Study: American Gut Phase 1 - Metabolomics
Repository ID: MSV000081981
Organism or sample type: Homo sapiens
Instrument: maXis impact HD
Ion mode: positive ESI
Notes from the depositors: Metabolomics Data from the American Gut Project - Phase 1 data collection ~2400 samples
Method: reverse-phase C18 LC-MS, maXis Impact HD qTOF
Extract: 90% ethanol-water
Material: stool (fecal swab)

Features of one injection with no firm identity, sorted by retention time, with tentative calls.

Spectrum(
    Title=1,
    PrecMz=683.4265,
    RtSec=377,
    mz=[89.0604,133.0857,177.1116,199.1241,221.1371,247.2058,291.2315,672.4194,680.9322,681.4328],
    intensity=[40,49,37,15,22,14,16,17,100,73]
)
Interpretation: Fragments with one fitting formula: 89.0604 C4H9O2+. Often a marker: 89.0604 (polyethylene glycol unit); isomers are possible. No confident formula. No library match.

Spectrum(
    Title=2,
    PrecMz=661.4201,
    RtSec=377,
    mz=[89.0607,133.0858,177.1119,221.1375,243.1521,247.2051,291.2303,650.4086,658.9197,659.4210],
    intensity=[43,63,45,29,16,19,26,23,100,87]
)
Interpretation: No confident formula. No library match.

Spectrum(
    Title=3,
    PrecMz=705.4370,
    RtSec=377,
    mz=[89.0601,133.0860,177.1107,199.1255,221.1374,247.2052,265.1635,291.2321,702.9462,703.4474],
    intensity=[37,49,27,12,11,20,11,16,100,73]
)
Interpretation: Fragments with one fitting formula: 133.0860 C6H13O3+, 89.0601 C4H9O2+. Often a marker: 133.0860 (polyethylene glycol unit), 89.0601 (polyethylene glycol unit); isomers are possible. No confident formula. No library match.

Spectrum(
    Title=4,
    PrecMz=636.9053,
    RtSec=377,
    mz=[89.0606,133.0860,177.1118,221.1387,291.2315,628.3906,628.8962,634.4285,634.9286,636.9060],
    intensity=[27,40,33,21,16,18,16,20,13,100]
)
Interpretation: Fragments with one fitting formula: 133.0860 C6H13O3+. Often a marker: 133.0860 (polyethylene glycol unit); isomers are possible. No confident formula. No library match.

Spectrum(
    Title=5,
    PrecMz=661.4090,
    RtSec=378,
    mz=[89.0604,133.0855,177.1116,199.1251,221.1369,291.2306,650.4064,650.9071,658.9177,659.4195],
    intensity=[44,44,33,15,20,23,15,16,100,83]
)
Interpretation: Fragments with one fitting formula: 89.0604 C4H9O2+. Often a marker: 89.0604 (polyethylene glycol unit); isomers are possible. No confident formula. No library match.

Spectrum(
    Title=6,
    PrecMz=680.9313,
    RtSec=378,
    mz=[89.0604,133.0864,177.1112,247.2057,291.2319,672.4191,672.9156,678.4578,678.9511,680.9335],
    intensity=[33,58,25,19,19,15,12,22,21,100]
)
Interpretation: Fragments with one fitting formula: 133.0864 C6H13O3+, 89.0604 C4H9O2+. Often a marker: 133.0864 (polyethylene glycol unit), 89.0604 (polyethylene glycol unit); isomers are possible. No confident formula. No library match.

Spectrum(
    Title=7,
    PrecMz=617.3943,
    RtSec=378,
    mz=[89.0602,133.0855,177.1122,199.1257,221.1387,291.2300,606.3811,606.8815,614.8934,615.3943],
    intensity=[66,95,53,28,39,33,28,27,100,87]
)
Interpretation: Fragments with one fitting formula: 89.0602 C4H9O2+. Often a marker: 89.0602 (polyethylene glycol unit); isomers are possible. No confident formula. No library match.

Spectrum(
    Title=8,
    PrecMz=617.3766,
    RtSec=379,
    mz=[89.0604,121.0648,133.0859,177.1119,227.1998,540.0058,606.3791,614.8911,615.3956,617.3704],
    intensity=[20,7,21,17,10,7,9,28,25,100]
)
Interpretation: Fragments with one fitting formula: 133.0859 C6H13O3+, 121.0648 C8H9O+, 89.0604 C4H9O2+. Often a marker: 133.0859 (polyethylene glycol unit), 89.0604 (polyethylene glycol unit); isomers are possible. No confident formula. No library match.

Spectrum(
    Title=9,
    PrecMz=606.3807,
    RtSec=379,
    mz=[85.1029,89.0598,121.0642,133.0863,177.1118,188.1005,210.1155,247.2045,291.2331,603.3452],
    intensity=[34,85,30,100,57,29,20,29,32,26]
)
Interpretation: Tentative composition C28H57NNaO11+. Another ion of the same compound would help confirm this.
Fragment ions: 89.0598 C4H9O2+; 121.0642 C8H9O+; 133.0863 C6H13O3+; 177.1118 C8H17O4+; 247.2045 C17H27O+

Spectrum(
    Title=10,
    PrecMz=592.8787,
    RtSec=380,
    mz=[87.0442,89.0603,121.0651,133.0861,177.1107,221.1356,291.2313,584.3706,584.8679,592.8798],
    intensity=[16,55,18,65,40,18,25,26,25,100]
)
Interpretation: Fragments with one fitting formula: 133.0861 C6H13O3+, 121.0651 C8H9O+, 89.0603 C4H9O2+, 87.0442 C4H7O2+. Often a marker: 133.0861 (polyethylene glycol unit), 89.0603 (polyethylene glycol unit); isomers are possible. No confident formula. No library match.

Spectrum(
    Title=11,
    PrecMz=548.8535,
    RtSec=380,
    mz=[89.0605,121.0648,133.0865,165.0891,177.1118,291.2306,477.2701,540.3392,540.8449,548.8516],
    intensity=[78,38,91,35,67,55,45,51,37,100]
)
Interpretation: Fragments with one fitting formula: 133.0865 C6H13O3+, 89.0605 C4H9O2+. Often a marker: 133.0865 (polyethylene glycol unit), 89.0605 (polyethylene glycol unit); isomers are possible. No confident formula. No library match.

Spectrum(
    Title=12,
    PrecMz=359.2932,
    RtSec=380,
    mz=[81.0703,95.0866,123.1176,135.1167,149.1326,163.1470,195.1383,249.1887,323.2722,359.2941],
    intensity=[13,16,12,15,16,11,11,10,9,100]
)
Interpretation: Tentatively Lithocholic acid, CC(CCC(=O)O)C1CCC2C3CCC4CC(O)CCC4(C)C3CCC12C or a related isomer (C24H40O3, [M+H-H2O]+).

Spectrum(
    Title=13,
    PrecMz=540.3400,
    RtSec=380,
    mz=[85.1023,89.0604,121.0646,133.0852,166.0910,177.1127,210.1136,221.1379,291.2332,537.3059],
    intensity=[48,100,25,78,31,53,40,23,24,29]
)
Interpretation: Fragments with one fitting formula: 89.0604 C4H9O2+. Often a marker: 89.0604 (polyethylene glycol unit); isomers are possible. No confident formula. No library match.

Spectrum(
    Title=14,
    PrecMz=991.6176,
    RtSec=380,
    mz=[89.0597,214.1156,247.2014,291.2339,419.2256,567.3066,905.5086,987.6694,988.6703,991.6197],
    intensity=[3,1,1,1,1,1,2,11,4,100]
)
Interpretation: Tentative composition C49H92NaO18+. Another ion of the same compound would help confirm this.

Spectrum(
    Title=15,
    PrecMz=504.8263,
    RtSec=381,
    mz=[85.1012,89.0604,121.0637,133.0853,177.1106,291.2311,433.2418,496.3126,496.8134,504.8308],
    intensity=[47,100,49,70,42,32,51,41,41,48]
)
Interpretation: Fragments with one fitting formula: 89.0604 C4H9O2+, 85.1012 C6H13+. Often a marker: 89.0604 (polyethylene glycol unit); isomers are possible. No confident formula. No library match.

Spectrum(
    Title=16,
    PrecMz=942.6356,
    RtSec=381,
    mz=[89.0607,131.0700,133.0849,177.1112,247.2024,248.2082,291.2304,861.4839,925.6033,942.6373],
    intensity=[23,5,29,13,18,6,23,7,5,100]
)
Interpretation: No confident formula. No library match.

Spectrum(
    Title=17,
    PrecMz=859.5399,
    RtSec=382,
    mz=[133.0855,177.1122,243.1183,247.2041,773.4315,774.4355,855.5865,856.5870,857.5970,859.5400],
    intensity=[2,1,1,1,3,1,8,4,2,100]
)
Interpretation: Tentative composition C43H80NaO15+.

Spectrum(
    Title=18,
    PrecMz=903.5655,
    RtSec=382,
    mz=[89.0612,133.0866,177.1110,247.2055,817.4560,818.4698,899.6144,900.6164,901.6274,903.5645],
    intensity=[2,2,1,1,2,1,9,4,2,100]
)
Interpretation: Tentative composition C45H84NaO16+. Another ion of the same compound would help confirm this.

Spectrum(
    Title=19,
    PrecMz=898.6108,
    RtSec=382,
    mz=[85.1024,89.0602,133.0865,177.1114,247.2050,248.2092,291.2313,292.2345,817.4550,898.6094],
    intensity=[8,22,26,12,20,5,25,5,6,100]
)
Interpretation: Tentatively CCCCCCCCCc1ccc(OCCOCCOCCOCCOCCOCCOCCOCCOCCOCCOCCOCCOCCOCCOCCO)cc1 or a related isomer (C45H84O16, [M+NH4]+).
Fragment ions: 89.0602 C4H9O2+; 133.0865 C6H13O3+; 177.1114 C8H17O4+; 247.2050 C17H27O+; 291.2313 C19H31O2+; 898.6094 C45H88NO16+ (precursor)
Chance of each structure for C45H84O16 [M+NH4]+: 0.39 CCCCCCCCCc1ccc(OCCOCCOCCOCCOCCOCCOCCOCCOCCOCCOCCOCCOCCOCCOCCO)cc1; 0.04 CCC(C)CCC(CC)c1ccc(OCCOCCOCCOCCOCCOCCOCCOCCOCCOCCOCCOCCOCCOCCOCCO)cc1; 0.57 something else

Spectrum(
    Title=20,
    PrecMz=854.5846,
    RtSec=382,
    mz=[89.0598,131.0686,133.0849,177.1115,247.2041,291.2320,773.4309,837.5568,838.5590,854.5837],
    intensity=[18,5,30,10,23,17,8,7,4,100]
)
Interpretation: Tentatively CCCCCCCCCc1ccc(OCCOCCOCCOCCOCCOCCOCCOCCOCCOCCOCCOCCOCCOCCO)cc1 or a related isomer (C43H80O15, [M+NH4]+).
Fragment ions: 89.0598 C4H9O2+; 133.0849 C6H13O3+; 177.1115 C8H17O4+; 247.2041 C17H27O+; 291.2320 C19H31O2+; 837.5568 C43H81O15+ (NH3 lost); 854.5837 C43H84NO15+ (precursor)
Chance of each structure for C43H80O15 [M+NH4]+: 0.41 CCCCCCCCCc1ccc(OCCOCCOCCOCCOCCOCCOCCOCCOCCOCCOCCOCCOCCOCCO)cc1; 0.19 CCCCCCC(C)(C)c1ccc(OCCOCCOCCOCCOCCOCCOCCOCCOCCOCCOCCOCCOCCOCCO)cc1; 0.40 something else

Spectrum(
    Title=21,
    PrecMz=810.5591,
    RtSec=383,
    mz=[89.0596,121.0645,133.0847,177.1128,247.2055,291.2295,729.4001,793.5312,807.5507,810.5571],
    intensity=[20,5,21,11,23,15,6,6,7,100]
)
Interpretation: Tentatively CCCCCCCCCc1ccc(OCCOCCOCCOCCOCCOCCOCCOCCOCCOCCOCCOCCOCCO)cc1 or a related isomer (C41H76O14, [M+NH4]+).
Fragment ions: 89.0596 C4H9O2+; 121.0645 C8H9O+; 133.0847 C6H13O3+; 177.1128 C8H17O4+; 247.2055 C17H27O+; 291.2295 C19H31O2+; 793.5312 C41H77O14+ (NH3 lost); 810.5571 C41H80NO14+ (precursor)
Chance of each structure for C41H76O14 [M+NH4]+: 0.22 CCCCCCCCCc1ccc(OCCOCCOCCOCCOCCOCCOCCOCCOCCOCCOCCOCCOCCO)cc1; 0.05 CCCCCCC(C)(C)c1ccc(OCCOCCOCCOCCOCCOCCOCCOCCOCCOCCOCCOCCOCCO)cc1; 0.05 CCC(C)CCC(CC)c1ccc(OCCOCCOCCOCCOCCOCCOCCOCCOCCOCCOCCOCCOCCO)cc1; 0.03 CCCCCC(C)(CC)c1ccc(OCCOCCOCCOCCOCCOCCOCCOCCOCCOCCOCCOCCOCCO)cc1; 0.65 something else

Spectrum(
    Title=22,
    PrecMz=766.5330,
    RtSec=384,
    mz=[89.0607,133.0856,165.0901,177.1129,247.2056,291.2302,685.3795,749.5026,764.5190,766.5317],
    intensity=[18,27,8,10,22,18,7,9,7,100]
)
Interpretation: Tentative composition C39H76NO13+.
Fragment ions: 133.0856 C6H13O3+; 165.0901 C10H13O2+; 247.2056 C17H27O+; 291.2302 C19H31O2+; 749.5026 C39H73O13+ (NH3 lost); 766.5317 C39H76NO13+ (precursor)
Chance of each structure for C39H72O13 [M+NH4]+: 0.48 CCCCCCCCCc1ccc(OCCOCCOCCOCCOCCOCCOCCOCCOCCOCCOCCOCCO)cc1; 0.52 something else

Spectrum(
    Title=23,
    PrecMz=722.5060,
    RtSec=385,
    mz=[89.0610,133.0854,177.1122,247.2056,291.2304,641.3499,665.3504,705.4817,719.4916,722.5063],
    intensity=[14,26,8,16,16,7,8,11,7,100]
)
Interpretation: [M+NH4]+ of C37H68O12; best candidate, uncertain: CCCCCCCCCc1ccc(OCCOCCOCCOCCOCCOCCOCCOCCOCCOCCOCCO)cc1.

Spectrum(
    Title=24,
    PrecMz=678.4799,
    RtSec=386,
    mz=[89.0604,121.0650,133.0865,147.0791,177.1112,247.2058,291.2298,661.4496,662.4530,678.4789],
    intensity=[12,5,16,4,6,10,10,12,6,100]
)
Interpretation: Tentatively CCCCCCCCCc1ccc(OCCOCCOCCOCCOCCOCCOCCOCCOCCOCCO)cc1 or a related isomer (C35H64O11, [M+NH4]+).
Fragment ions: 89.0604 C4H9O2+; 121.0650 C8H9O+; 133.0865 C6H13O3+; 147.0791 C10H11O+; 177.1112 C8H17O4+; 247.2058 C17H27O+; 291.2298 C19H31O2+; 661.4496 C35H65O11+ (NH3 lost); 678.4789 C35H68NO11+ (precursor)
Chance of each structure for C35H64O11 [M+NH4]+: 0.26 CCCCCCCCCc1ccc(OCCOCCOCCOCCOCCOCCOCCOCCOCCOCCO)cc1; 0.19 CCCCCCC(C)(C)c1ccc(OCCOCCOCCOCCOCCOCCOCCOCCOCCOCCO)cc1; 0.55 something else

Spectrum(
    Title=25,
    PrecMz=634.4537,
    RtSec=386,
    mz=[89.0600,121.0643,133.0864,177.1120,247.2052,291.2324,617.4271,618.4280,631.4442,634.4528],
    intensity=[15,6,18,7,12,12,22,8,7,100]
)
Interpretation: [M+NH4]+ of C33H60O10; best candidate, uncertain: Nonoxynol-9, CCCCCCCCCc1ccc(OCCOCCOCCOCCOCCOCCOCCOCCOCCO)cc1.
Fragment ions: 89.0600 C4H9O2+; 121.0643 C8H9O+; 133.0864 C6H13O3+; 177.1120 C8H17O4+; 247.2052 C17H27O+; 291.2324 C19H31O2+; 617.4271 C33H61O10+ (NH3 lost); 634.4528 C33H64NO10+ (precursor)
Chance of each structure for C33H60O10 [M+NH4]+: 0.63 Nonoxynol-9, CCCCCCCCCc1ccc(OCCOCCOCCOCCOCCOCCOCCOCCOCCO)cc1; 0.07 CCCCCCC(C)(C)c1ccc(OCCOCCOCCOCCOCCOCCOCCOCCOCCO)cc1; 0.06 CCC(C)CCC(CC)c1ccc(OCCOCCOCCOCCOCCOCCOCCOCCOCCO)cc1; 0.04 CCC(C)CC(C)(CC)c1ccc(OCCOCCOCCOCCOCCOCCOCCOCCOCCO)cc1; 0.20 something else

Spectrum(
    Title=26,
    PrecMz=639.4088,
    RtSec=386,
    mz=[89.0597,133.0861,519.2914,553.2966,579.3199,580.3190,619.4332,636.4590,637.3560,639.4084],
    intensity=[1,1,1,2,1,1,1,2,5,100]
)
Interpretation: Tentative composition C35H59O10+. This scan alone may not settle the call.

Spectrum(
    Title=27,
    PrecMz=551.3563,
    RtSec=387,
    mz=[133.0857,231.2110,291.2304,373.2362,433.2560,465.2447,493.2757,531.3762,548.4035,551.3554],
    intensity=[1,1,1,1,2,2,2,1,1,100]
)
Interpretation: Tentative composition C31H51O8+. This scan alone may not settle the call.
Fragment ions: 231.2110 C17H27+; 291.2304 C19H31O2+; 373.2362 C23H33O4+ (C8H18O4 lost); 433.2560 C25H37O6+ (C6H14O2 lost); 465.2447 C25H37O8+ (C6H14 lost); 493.2757 C27H41O8+ (C4H10 lost); 551.3554 C31H51O8+ (precursor)

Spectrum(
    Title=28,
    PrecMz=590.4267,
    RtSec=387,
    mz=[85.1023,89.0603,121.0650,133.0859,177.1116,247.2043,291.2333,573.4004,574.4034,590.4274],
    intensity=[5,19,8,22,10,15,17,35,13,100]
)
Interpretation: Tentatively CCCCCCCCCc1ccc(OCCOCCOCCOCCOCCOCCOCCOCCO)cc1 or a related isomer (C31H56O9, [M+NH4]+).
Fragment ions: 121.0650 C8H9O+; 247.2043 C17H27O+; 573.4004 C31H57O9+ (NH3 lost); 590.4274 C31H60NO9+ (precursor)
Chance of each structure for C31H56O9 [M+NH4]+: 0.19 CCCCCCC(C)(C)c1ccc(OCCOCCOCCOCCOCCOCCOCCOCCO)cc1; 0.18 CCCCCCCCCc1ccc(OCCOCCOCCOCCOCCOCCOCCOCCO)cc1; 0.63 something else

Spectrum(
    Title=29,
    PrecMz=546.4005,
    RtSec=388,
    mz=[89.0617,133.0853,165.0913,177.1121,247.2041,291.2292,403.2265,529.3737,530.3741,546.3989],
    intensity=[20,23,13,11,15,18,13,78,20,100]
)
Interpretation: Tentatively CCCCCCCCCc1ccc(OCCOCCOCCOCCOCCOCCOCCO)cc1 or a related isomer (C29H52O8, [M+NH4]+).
Fragment ions: 165.0913 C10H13O2+; 247.2041 C17H27O+; 291.2292 C19H31O2+; 529.3737 C29H53O8+ (NH3 lost); 546.3989 C29H56NO8+ (precursor)
Chance of each structure for C29H52O8 [M+NH4]+: 0.21 CCCCCCC(C)(C)c1ccc(OCCOCCOCCOCCOCCOCCOCCO)cc1; 0.12 CCCCCCCCCc1ccc(OCCOCCOCCOCCOCCOCCOCCO)cc1; 0.67 something else

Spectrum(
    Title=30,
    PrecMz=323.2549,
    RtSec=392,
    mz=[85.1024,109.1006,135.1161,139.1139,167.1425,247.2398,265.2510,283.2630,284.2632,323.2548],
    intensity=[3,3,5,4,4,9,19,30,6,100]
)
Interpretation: Tentative composition C18H36NaO3+.
Fragment ions: 109.1006 C8H13+; 135.1161 C10H15+ (C8H21NaO3 lost); 167.1425 C11H19O+ (C7H17NaO2 lost); 283.2630 C18H35O2+ (HNaO lost); 323.2548 C18H36NaO3+ (precursor)

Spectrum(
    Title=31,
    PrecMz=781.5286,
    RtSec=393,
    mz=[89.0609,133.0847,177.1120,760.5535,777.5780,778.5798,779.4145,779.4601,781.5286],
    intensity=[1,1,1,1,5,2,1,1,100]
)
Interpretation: Tentative composition C38H78NaO14+. Another ion of the same compound would help confirm this.

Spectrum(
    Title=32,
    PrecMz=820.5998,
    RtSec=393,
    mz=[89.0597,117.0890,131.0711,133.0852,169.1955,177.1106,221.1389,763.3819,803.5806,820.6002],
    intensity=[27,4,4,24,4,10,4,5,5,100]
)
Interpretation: Tentative composition C40H86NO15+. This scan alone may not settle the call.
Fragment ions: 89.0597 C4H9O2+; 133.0852 C6H13O3+; 169.1955 C12H25+; 177.1106 C8H17O4+; 221.1389 C10H21O5+; 820.6002 C40H86NO15+ (precursor)
Chance of each structure for C40H82O15 [M+NH4]+: 0.24 CCCCCCCCCCCCOCCOCCOCCOCCOCCOCCOCCOCCOCCOCCOCCOCCOCCOCCO; 0.10 CCCCCCOCCOCCOCCOCCOCCOCCOCCOCCOCCOCCOCCOCCOCCOCCOCCCCCC; 0.66 something else

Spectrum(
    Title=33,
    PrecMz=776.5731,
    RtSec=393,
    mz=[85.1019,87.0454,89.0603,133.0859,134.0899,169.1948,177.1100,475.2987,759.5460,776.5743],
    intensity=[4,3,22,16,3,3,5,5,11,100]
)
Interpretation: Tentatively CCCCCCCCCCCCOCCOCCOCCOCCOCCOCCOCCOCCOCCOCCOCCOCCOCCO or a related isomer (C38H78O14, [M+NH4]+).
Fragment ions: 85.1019 C6H13+; 89.0603 C4H9O2+; 133.0859 C6H13O3+; 169.1948 C12H25+; 759.5460 C38H79O14+ (NH3 lost); 776.5743 C38H82NO14+ (precursor)
Chance of each structure for C38H78O14 [M+NH4]+: 0.37 CCCCCCCCCCCCOCCOCCOCCOCCOCCOCCOCCOCCOCCOCCOCCOCCOCCO; 0.63 something else

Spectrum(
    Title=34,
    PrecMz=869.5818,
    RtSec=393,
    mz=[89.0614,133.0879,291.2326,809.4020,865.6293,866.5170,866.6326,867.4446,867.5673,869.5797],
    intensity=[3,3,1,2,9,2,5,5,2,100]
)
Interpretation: Tentative composition C42H86NaO16+. Another ion of the same compound would help confirm this.
